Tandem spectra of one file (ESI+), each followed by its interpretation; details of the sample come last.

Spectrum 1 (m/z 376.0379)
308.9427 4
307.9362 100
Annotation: Ion formula probably C15H17Cl3N3O2+. This scan alone may not settle the call. Much of the strong signal is not assigned to this ion. RT 19.5 min. Collision energy 35.

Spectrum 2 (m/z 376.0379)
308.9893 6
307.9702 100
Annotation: Ion formula probably C15H17Cl3N3O2+. This scan alone may not settle the call. Much of the strong signal is not assigned to this ion. RT 19.6 min. Collision energy 35.

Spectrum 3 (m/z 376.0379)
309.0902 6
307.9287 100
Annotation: Ion formula probably C15H17Cl3N3O2+. This scan alone may not settle the call. Much of the strong signal is not assigned to this ion. RT 19.6 min. Collision energy 35.

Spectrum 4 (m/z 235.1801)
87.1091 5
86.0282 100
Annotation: Ion formula probably C14H23N2O+. Much of the strong signal is not assigned to this ion. RT 19.6 min. Collision energy 35.

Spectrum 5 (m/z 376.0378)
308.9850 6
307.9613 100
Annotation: Ion formula probably C15H17Cl3N3O2+. This scan alone may not settle the call. Much of the strong signal is not assigned to this ion. RT 19.6 min. Collision energy 35.

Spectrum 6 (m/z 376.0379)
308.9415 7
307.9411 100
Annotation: Ion formula probably C15H17Cl3N3O2+. This scan alone may not settle the call. Much of the strong signal is not assigned to this ion. RT 19.7 min. Collision energy 35.

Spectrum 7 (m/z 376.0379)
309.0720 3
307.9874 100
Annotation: [M+H]+ of C15H16Cl3N3O2, probably Prochloraz, CCCN(CCOc1c(Cl)cc(Cl)cc1Cl)C(=O)n1ccnc1. This scan alone may not settle the call. Confidence 0.76. RT 19.7 min. Collision energy 35.
Candidates for C15H16Cl3N3O2 [M+H]+, with the chance of each: 0.76 Prochloraz, CCCN(CCOc1c(Cl)cc(Cl)cc1Cl)C(=O)n1ccnc1; 0.24 other

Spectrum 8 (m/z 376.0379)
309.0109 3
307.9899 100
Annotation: [M+H]+ of C15H16Cl3N3O2, probably Prochloraz, CCCN(CCOc1c(Cl)cc(Cl)cc1Cl)C(=O)n1ccnc1. This scan alone may not settle the call. Confidence 0.76. RT 19.7 min. Collision energy 35.
Candidates for C15H16Cl3N3O2 [M+H]+, with the chance of each: 0.76 Prochloraz, CCCN(CCOc1c(Cl)cc(Cl)cc1Cl)C(=O)n1ccnc1; 0.24 other

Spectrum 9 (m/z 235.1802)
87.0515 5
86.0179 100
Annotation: Ion formula probably C14H23N2O+. Much of the strong signal is not assigned to this ion. RT 19.7 min. Collision energy 35.

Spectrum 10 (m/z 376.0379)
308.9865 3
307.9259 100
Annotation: Ion formula probably C15H17Cl3N3O2+. This scan alone may not settle the call. Much of the strong signal is not assigned to this ion. RT 19.7 min. Collision energy 35.

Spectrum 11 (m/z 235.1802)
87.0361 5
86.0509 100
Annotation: Ion formula probably C14H23N2O+. Much of the strong signal is not assigned to this ion. RT 19.8 min. Collision energy 35.

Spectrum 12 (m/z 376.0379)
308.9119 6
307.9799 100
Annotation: Ion formula probably C15H17Cl3N3O2+. This scan alone may not settle the call. RT 19.8 min. Collision energy 35.

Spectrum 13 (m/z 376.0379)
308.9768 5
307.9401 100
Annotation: Ion formula probably C15H17Cl3N3O2+. This scan alone may not settle the call. Much of the strong signal is not assigned to this ion. RT 19.8 min. Collision energy 35.

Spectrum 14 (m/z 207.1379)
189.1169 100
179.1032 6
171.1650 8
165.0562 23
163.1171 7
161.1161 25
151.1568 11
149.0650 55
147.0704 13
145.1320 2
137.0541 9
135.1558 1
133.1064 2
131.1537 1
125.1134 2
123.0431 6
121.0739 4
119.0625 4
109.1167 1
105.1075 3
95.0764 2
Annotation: Ion formula probably C13H19O2+. This spectrum alone may not be enough to confirm it. Much of the strong signal is not assigned to this ion. RT 19.8 min. Collision energy 35.

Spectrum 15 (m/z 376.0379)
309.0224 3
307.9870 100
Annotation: Tentatively Prochloraz, CCCN(CCOc1c(Cl)cc(Cl)cc1Cl)C(=O)n1ccnc1 (C15H16Cl3N3O2, [M+H]+). This scan alone may not settle the call. Confidence 0.68. RT 19.9 min. Collision energy 35.
Candidates for C15H16Cl3N3O2 [M+H]+, with the chance of each: 0.68 Prochloraz, CCCN(CCOc1c(Cl)cc(Cl)cc1Cl)C(=O)n1ccnc1; 0.32 other

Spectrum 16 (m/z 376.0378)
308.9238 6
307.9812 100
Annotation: Ion formula probably C15H17Cl3N3O2+. This scan alone may not settle the call. RT 19.9 min. Collision energy 35.

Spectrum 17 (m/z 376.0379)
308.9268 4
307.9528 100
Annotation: Ion formula probably C15H17Cl3N3O2+. This scan alone may not settle the call. Much of the strong signal is not assigned to this ion. RT 19.9 min. Collision energy 35.

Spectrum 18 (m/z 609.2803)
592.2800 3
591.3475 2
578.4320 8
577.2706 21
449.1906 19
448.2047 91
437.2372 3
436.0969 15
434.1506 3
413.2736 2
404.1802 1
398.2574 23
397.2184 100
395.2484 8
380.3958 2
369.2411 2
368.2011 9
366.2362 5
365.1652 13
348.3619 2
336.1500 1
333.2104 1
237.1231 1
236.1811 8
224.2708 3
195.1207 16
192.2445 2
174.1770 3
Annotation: Ion formula probably C33H41N2O9+. RT 19.9 min. Collision energy 35.

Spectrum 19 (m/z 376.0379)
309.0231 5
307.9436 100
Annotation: Ion formula probably C15H17Cl3N3O2+. This scan alone may not settle the call. Much of the strong signal is not assigned to this ion. RT 19.9 min. Collision energy 35.

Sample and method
Organism listed for the study: Cucurbita maxima
Mass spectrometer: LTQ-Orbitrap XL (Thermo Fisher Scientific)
Run details: organism: Cucurbita maxima; tissue: fruit; isolate: KDRI2022_SE67_CM0001
Study: LC-MS analysis of boiled squash
Repository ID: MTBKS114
